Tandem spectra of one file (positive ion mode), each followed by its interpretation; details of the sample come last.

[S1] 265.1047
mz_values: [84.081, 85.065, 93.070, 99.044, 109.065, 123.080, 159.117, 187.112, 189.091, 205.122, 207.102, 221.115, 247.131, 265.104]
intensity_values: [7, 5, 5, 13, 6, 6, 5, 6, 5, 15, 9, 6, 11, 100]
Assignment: Losses from the precursor: CO2 to 221.115. Small ions: 123.080 C8H11O+, 109.065 C7H9O+, 99.044 C5H7O2+, 93.070 C7H9+, 85.065 C5H9O+, 84.081 C5H10N+. Commonly read as 84.081 (lysine or pipecolate immonium), though other structures fit. No confident formula. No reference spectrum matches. tR 175 s.

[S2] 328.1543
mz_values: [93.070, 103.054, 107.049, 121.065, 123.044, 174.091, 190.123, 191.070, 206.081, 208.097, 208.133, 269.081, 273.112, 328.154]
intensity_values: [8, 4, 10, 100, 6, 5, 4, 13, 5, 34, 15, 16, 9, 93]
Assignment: Tentatively COc1cc(C=CC=NCCc2ccc(O)cc2)cc(OC)c1O (C19H21NO4, [M+H]+). Estimated probability 0.53. tR 178 s.
Chance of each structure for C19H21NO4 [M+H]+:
  COc1cc(C=CC=NCCc2ccc(O)cc2)cc(OC)c1O (53%)
  other (47%)
Peaks:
  93.070 = C7H9+
  107.049 = C7H7O+
  121.065 = C8H9O+
  123.044 = C7H7O2+
  174.091 = C11H12NO+
  191.070 = C11H11O3+
  206.081 = C11H12NO3+
  208.097 = C11H14NO3+
  208.133 = C12H18NO2+
  269.081 = C16H13O4+ (C3H9N lost)
  273.112 = C16H17O4+ (C3H5N lost)
  328.154 = precursor

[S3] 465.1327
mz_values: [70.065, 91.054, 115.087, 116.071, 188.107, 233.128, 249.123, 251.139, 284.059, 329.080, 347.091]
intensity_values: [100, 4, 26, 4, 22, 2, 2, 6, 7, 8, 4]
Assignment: Ranked ion formulas (unconfirmed): C21H25N2O8S+, score 0.79. The first would be C21H24N2O8S as [M+H]+. Assuming C21H25N2O8S+: assigned ions: 347.091 C13H19N2O7S+, 329.080 C13H17N2O6S+, 284.059 C12H14NO5S+, 251.139 C13H19N2O3+, 188.107 C12H14NO+, 115.087 C5H11N2O+, 91.054 C7H7+, 70.065 C4H8N+. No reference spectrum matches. tR 179 s.

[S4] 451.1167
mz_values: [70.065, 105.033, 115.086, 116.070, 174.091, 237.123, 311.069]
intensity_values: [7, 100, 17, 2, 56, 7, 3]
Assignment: Ranked ion formulas (unconfirmed): C20H23N2O8S+, score 0.84. The first would be C20H22N2O8S as [M+H]+. Assuming C20H23N2O8S+: assigned ions: 237.123 C12H17N2O3+, 174.091 C11H12NO+, 115.086 C5H11N2O+, 105.033 C7H5O+, 70.065 C4H8N+. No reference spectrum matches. tR 173 s.

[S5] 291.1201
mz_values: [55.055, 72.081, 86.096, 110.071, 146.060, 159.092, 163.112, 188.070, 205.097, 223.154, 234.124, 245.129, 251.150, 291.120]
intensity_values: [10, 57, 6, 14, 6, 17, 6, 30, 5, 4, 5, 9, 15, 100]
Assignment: Ion formula probably C14H20NaO5+. A better scan would help confirm this. Some main peaks are unassigned, so the spectrum may be mixed. tR 175 s.

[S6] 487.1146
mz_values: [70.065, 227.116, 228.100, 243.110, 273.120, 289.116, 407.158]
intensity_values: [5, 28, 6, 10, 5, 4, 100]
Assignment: Losses from the precursor: SO3 to 407.158. Small ions: 70.065 C4H8N+. No confident formula. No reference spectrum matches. tR 179 s.

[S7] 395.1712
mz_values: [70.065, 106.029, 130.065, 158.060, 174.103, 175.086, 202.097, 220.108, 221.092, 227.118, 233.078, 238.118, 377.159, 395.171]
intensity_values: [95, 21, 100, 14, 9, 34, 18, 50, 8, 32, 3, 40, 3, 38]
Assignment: C21H23N4O4+; most likely C21H22N4O4 as [M+H]+. No structure assigned. Likely class: Carboxylic acids and derivatives. Estimated probability 0.84. tR 174 s.
Peaks:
  70.065 = C4H8N+
  106.029 = C6H4NO+
  130.065 = C9H8N+
  158.060 = C10H8NO+
  174.103 = C10H12N3+
  175.086 = C10H11N2O+
  202.097 = C11H12N3O+
  220.108 = C11H14N3O2+
  221.092 = C11H13N2O3+
  227.118 = C14H15N2O+
  238.118 = C11H16N3O3+
  395.171 = precursor

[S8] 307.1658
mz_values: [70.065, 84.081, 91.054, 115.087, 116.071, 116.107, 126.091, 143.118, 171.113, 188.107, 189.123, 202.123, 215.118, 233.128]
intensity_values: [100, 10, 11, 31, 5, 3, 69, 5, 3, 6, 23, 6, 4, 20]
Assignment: Ion formula probably C16H23N2O4+. A better scan would help confirm this. Estimated probability 0.90. tR 178 s.
Peaks:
  70.065 = C4H8N+
  84.081 = C5H10N+
  91.054 = C7H7+
  115.087 = C5H11N2O+
  116.071 = C5H10NO2+
  126.091 = C7H12NO+
  143.118 = C7H15N2O+
  188.107 = C12H14NO+
  189.123 = C8H17N2O3+
  202.123 = C13H16NO+
  215.118 = C13H15N2O+ (C3H8O3 lost)
  233.128 = C13H17N2O2+ (C3H6O2 lost)

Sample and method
Source given for the study: environmental samples
Instrument: Q Exactive
Study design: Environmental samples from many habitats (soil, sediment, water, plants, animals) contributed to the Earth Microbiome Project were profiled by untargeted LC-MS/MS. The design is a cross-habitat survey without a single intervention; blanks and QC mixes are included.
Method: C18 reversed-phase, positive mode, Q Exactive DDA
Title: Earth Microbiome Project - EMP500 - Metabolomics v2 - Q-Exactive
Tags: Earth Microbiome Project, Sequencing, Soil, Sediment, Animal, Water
